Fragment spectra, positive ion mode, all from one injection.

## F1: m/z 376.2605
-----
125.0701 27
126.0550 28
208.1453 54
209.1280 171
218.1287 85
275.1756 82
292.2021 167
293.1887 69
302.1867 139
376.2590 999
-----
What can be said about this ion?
Likely CC(C)(C)C(=O)Nc1cc(NC(=O)C(C)(C)C)cc(NC(=O)C(C)(C)C)c1 (C21H33N3O3, [M+H]+). Class: Benzene and substituted derivatives. Observed at 535 s.
Possible structures for C21H33N3O3 [M+H]+ (probability): CC(C)(C)C(=O)Nc1cc(NC(=O)C(C)(C)C)cc(NC(=O)C(C)(C)C)c1, p=70%; none of these, p=30%
Peak formulas, by exact mass: 125.0701 C6H9N2O+; 126.0550 C6H8NO2+; 208.1453 C13H20O2+•; 209.1280 C11H17N2O2+; 218.1287 C12H16N3O+; 275.1756 C16H23N2O2+ (*c1cc(NC(=O)C(C)(C)C)cc(NC(=O)C(C)(C)C)c1); 292.2021 C16H26N3O2+ (*Nc1cc(NC(=O)C(C)(C)C)cc(NC(=O)C(C)(C)C)c1); 376.2590 C21H34N3O3+ precursor

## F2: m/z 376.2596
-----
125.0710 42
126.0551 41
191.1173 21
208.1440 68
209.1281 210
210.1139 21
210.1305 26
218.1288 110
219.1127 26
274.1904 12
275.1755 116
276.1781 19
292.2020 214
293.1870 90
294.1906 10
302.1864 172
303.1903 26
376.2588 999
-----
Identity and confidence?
Likely CC(C)(C)C(=O)Nc1cc(NC(=O)C(C)(C)C)cc(NC(=O)C(C)(C)C)c1 (C21H33N3O3, [M+H]+). Class: Benzene and substituted derivatives. Observed at 536 s.
Possible structures for C21H33N3O3 [M+H]+ (probability): CC(C)(C)C(=O)Nc1cc(NC(=O)C(C)(C)C)cc(NC(=O)C(C)(C)C)c1, p=71%; none of these, p=29%
Peak formulas, by exact mass: 125.0710 C6H9N2O+; 126.0551 C6H8NO2+; 191.1173 C11H15N2O+; 208.1440 C11H18N3O+; 209.1281 C11H17N2O2+; 218.1288 C12H16N3O+; 219.1127 C12H15N2O2+; 274.1904 C16H24N3O+; 275.1755 C16H23N2O2+ (*c1cc(NC(=O)C(C)(C)C)cc(NC(=O)C(C)(C)C)c1); 292.2020 C16H26N3O2+ (*Nc1cc(NC(=O)C(C)(C)C)cc(NC(=O)C(C)(C)C)c1); 293.1870 C19H23N3+•; 302.1864 C17H24N3O2+; 376.2588 C21H34N3O3+ precursor

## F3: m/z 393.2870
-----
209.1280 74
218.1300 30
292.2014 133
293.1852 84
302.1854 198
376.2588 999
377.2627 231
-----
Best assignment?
[M+NH4]+ of C21H33N3O3; best candidate, uncertain: CC(C)(C)C(=O)Nc1cc(NC(=O)C(C)(C)C)cc(NC(=O)C(C)(C)C)c1. Class: Benzene and substituted derivatives. Observed at 536 s.
Possible structures for C21H33N3O3 [M+NH4]+ (probability): CC(C)(C)C(=O)Nc1cc(NC(=O)C(C)(C)C)cc(NC(=O)C(C)(C)C)c1, p=51%; N-[3,5-bis(2-methylbutanoylamino)phenyl]-2-methylbutanamide, CCC(C)C(=O)Nc1cc(NC(=O)C(C)CC)cc(NC(=O)C(C)CC)c1, p=5%; none of these, p=44%
Peak formulas, by exact mass: 209.1280 C11H17N2O2+; 292.2014 C16H26N3O2+; 293.1852 C16H25N2O3+; 302.1854 C19H26O3+•; 376.2588 C21H34N3O3+

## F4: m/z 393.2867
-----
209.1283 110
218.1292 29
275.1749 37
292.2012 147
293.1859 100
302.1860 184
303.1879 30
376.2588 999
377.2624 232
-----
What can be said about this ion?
[M+NH4]+ of C21H33N3O3; best candidate, uncertain: CC(C)(C)C(=O)Nc1cc(NC(=O)C(C)(C)C)cc(NC(=O)C(C)(C)C)c1. Class: Benzene and substituted derivatives. Observed at 538 s.
Possible structures for C21H33N3O3 [M+NH4]+ (probability): CC(C)(C)C(=O)Nc1cc(NC(=O)C(C)(C)C)cc(NC(=O)C(C)(C)C)c1, p=51%; N-[3,5-bis(2-methylbutanoylamino)phenyl]-2-methylbutanamide, CCC(C)C(=O)Nc1cc(NC(=O)C(C)CC)cc(NC(=O)C(C)CC)c1, p=5%; none of these, p=44%
Peak formulas, by exact mass: 209.1283 C11H17N2O2+; 292.2012 C16H26N3O2+; 293.1859 C16H25N2O3+; 302.1860 C19H26O3+•; 376.2588 C21H34N3O3+

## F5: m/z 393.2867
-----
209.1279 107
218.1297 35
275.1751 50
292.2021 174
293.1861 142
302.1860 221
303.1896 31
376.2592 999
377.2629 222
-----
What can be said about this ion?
[M+NH4]+ of C21H33N3O3; best candidate, uncertain: CC(C)(C)C(=O)Nc1cc(NC(=O)C(C)(C)C)cc(NC(=O)C(C)(C)C)c1. Class: Benzene and substituted derivatives. Observed at 539 s.
Possible structures for C21H33N3O3 [M+NH4]+ (probability): CC(C)(C)C(=O)Nc1cc(NC(=O)C(C)(C)C)cc(NC(=O)C(C)(C)C)c1, p=51%; N-[3,5-bis(2-methylbutanoylamino)phenyl]-2-methylbutanamide, CCC(C)C(=O)Nc1cc(NC(=O)C(C)CC)cc(NC(=O)C(C)CC)c1, p=5%; none of these, p=44%
Peak formulas, by exact mass: 209.1279 C11H17N2O2+; 275.1751 C16H23N2O2+; 292.2021 C16H26N3O2+; 293.1861 C16H25N2O3+; 302.1860 C19H26O3+•; 376.2592 C21H34N3O3+

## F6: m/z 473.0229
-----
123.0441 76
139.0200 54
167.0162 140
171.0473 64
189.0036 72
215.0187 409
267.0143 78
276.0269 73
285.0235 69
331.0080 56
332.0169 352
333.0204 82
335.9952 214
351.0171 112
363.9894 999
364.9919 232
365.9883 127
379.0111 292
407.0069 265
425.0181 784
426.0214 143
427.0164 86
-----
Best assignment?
Reads as iron adduct ion (FeC14H20NO12Na+). Observed at 540 s.

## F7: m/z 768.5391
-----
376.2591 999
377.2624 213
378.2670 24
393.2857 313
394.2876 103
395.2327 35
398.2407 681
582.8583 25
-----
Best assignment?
Best ion formula, uncertain: C42H70N7O6+. Another ion of the same compound would help confirm this. Observed at 545 s.
Peak formulas, by exact mass: 376.2591 C21H34N3O3+; 393.2857 C21H37N4O3+

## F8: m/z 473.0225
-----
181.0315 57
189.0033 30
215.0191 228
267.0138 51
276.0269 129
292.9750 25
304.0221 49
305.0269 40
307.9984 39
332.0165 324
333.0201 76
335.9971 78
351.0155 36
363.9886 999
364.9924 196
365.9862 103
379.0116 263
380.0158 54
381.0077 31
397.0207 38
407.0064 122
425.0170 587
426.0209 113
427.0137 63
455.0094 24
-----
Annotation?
Reads as iron adduct ion (FeC14H20NO12Na+). Observed at 546 s.

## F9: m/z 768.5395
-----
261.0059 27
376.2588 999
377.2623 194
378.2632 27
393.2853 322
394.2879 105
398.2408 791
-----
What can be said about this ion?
[2M+NH4]+ of C21H33N3O3; best candidate, uncertain: CC(C)(C)C(=O)Nc1cc(NC(=O)C(C)(C)C)cc(NC(=O)C(C)(C)C)c1. Class: Benzene and substituted derivatives. Another ion of the same compound would help confirm this. Observed at 546 s.
Peak formulas, by exact mass: 376.2588 C21H34N3O3+; 393.2853 C21H37N4O3+

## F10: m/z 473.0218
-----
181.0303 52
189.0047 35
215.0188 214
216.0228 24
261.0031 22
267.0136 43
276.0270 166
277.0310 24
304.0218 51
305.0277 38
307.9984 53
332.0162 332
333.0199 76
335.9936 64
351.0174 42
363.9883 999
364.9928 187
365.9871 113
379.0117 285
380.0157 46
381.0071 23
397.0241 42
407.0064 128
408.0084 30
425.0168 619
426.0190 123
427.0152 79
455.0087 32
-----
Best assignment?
Reads as iron adduct ion (FeC14H20NO12Na+). Observed at 547 s.

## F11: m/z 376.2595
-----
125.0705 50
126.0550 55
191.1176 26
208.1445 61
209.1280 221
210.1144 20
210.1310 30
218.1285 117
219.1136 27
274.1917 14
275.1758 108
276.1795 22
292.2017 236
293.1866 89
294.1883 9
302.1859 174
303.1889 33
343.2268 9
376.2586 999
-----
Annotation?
Likely CC(C)(C)C(=O)Nc1cc(NC(=O)C(C)(C)C)cc(NC(=O)C(C)(C)C)c1 (C21H33N3O3, [M+H]+). Class: Benzene and substituted derivatives. Observed at 551 s.
Possible structures for C21H33N3O3 [M+H]+ (probability): CC(C)(C)C(=O)Nc1cc(NC(=O)C(C)(C)C)cc(NC(=O)C(C)(C)C)c1, p=71%; none of these, p=29%
Peak formulas, by exact mass: 125.0705 C6H9N2O+; 126.0550 C6H8NO2+; 191.1176 C11H15N2O+; 208.1445 C11H18N3O+; 209.1280 C11H17N2O2+; 218.1285 C12H16N3O+; 274.1917 C16H24N3O+; 275.1758 C16H23N2O2+ (*c1cc(NC(=O)C(C)(C)C)cc(NC(=O)C(C)(C)C)c1); 292.2017 C16H26N3O2+ (*Nc1cc(NC(=O)C(C)(C)C)cc(NC(=O)C(C)(C)C)c1); 293.1866 C16H25N2O3+; 302.1859 C17H24N3O2+; 376.2586 C21H34N3O3+ precursor

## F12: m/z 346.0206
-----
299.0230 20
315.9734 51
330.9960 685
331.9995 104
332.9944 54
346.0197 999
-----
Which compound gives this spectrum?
Ranked ion formulas (unconfirmed): C16H12NO4S2+ (68% of fragment height). Observed at 551 s.

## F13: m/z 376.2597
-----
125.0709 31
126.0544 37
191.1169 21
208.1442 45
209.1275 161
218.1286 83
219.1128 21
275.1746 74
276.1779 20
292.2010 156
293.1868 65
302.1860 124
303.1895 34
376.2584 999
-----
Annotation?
Likely CC(C)(C)C(=O)Nc1cc(NC(=O)C(C)(C)C)cc(NC(=O)C(C)(C)C)c1 (C21H33N3O3, [M+H]+). Class: Benzene and substituted derivatives. Observed at 553 s.
Possible structures for C21H33N3O3 [M+H]+ (probability): CC(C)(C)C(=O)Nc1cc(NC(=O)C(C)(C)C)cc(NC(=O)C(C)(C)C)c1, p=71%; none of these, p=29%
Peak formulas, by exact mass: 125.0709 C6H9N2O+; 126.0544 C6H8NO2+; 191.1169 C11H15N2O+; 208.1442 C11H18N3O+; 209.1275 C11H17N2O2+; 218.1286 C12H16N3O+; 219.1128 C12H15N2O2+; 275.1746 C16H23N2O2+ (*c1cc(NC(=O)C(C)(C)C)cc(NC(=O)C(C)(C)C)c1); 292.2010 C16H26N3O2+ (*Nc1cc(NC(=O)C(C)(C)C)cc(NC(=O)C(C)(C)C)c1); 293.1868 C16H25N2O3+; 302.1860 C17H24N3O2+; 376.2584 C21H34N3O3+ precursor

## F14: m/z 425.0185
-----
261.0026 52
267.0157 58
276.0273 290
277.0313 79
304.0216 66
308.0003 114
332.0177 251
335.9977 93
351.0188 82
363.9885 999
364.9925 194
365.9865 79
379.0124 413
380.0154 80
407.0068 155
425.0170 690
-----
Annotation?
Neutral losses: H2O to 407.0068, CH2O2 to 379.0124. Observed at 554 s.

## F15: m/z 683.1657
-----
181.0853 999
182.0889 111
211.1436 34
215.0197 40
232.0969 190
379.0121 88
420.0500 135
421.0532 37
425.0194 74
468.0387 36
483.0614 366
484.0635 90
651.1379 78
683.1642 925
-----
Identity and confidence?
Ranked ion formulas (unconfirmed): C20H36N4O20P+ (100% of fragment height). Observed at 556 s.

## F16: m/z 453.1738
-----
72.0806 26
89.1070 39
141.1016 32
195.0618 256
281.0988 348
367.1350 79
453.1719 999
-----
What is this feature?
[M+Na]+ of C20H30O10; best candidate, uncertain: CC1CC(=O)OC(C)CC(=O)OC(C)CC(=O)OC(C)CC(=O)OC(C)CC(=O)O1. Class: Carboxylic acids and derivatives. Observed at 562 s.
Possible structures for C20H30O10 [M+Na]+ (probability): CC1CC(=O)OC(C)CC(=O)OC(C)CC(=O)OC(C)CC(=O)OC(C)CC(=O)O1, p=50%; CCC1OC(=O)C(CC)OC(=O)C(CC)OC(=O)C(CC)OC(=O)C(CC)OC1=O, p=4%; none of these, p=46%
Peak formulas, by exact mass: 195.0618 C8H12NaO4+; 281.0988 C12H18NaO6+; 367.1350 C16H24NaO8+; 453.1719 C20H30NaO10+ precursor

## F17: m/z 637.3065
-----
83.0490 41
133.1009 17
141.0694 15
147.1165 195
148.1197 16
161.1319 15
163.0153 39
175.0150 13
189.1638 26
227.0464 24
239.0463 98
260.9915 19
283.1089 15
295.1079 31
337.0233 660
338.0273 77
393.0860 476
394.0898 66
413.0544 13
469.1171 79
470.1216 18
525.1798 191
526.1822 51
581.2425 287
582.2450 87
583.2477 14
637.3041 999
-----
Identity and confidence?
Best ion formula, uncertain: C33H51O8P2+. Observed at 917 s.
Possible structures for C33H50O8P2 [M+H]+ (probability): CC(C)(C)c1ccc(OP2(=O)OCC3(CO2)COP(=O)(Oc2ccc(C(C)(C)C)cc2C(C)(C)C)OC3)c(C(C)(C)C)c1, p=47%; none of these, p=53%
Peak formulas, by exact mass: 83.0490 C5H7O+; 147.1165 C11H15+; 163.0153 C5H8O4P+; 239.0463 C11H12O4P+; 295.1079 C15H20O4P+; 337.0233 C11H15O8P2+; 393.0860 C15H23O8P2+; 469.1171 C21H27O8P2+; 525.1798 C25H35O8P2+; 581.2425 C29H43O8P2+; 637.3041 C33H51O8P2+ precursor

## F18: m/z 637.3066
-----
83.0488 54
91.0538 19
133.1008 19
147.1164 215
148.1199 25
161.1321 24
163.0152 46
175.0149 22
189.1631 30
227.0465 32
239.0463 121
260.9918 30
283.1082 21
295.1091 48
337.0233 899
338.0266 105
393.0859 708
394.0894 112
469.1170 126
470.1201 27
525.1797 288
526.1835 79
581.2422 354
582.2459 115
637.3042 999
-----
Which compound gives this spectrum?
Best ion formula, uncertain: C33H51O8P2+. Observed at 918 s.
Possible structures for C33H50O8P2 [M+H]+ (probability): CC(C)(C)c1ccc(OP2(=O)OCC3(CO2)COP(=O)(Oc2ccc(C(C)(C)C)cc2C(C)(C)C)OC3)c(C(C)(C)C)c1, p=47%; none of these, p=53%
Peak formulas, by exact mass: 83.0488 C5H7O+; 147.1164 C11H15+; 163.0152 C5H8O4P+; 239.0463 C11H12O4P+; 295.1091 C15H20O4P+; 337.0233 C11H15O8P2+; 393.0859 C15H23O8P2+; 469.1170 C21H27O8P2+; 525.1797 C25H35O8P2+; 581.2422 C29H43O8P2+; 637.3042 C33H51O8P2+ precursor

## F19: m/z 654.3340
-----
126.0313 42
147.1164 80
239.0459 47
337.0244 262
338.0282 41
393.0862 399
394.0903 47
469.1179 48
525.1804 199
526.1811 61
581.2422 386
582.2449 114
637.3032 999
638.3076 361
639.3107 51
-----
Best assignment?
By mass alone: 147.1164 C11H15+. Observed at 923 s.

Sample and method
Species: Burkholderia
MS platform: impact
Preparation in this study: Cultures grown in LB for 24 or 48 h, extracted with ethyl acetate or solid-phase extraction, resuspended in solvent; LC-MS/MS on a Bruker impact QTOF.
Run details: extract: ethyl acetate; time: 24 h; medium: LB; strain: Burkholderia cenocepacia C5424
Project: Burkholderia trimethoprim LB
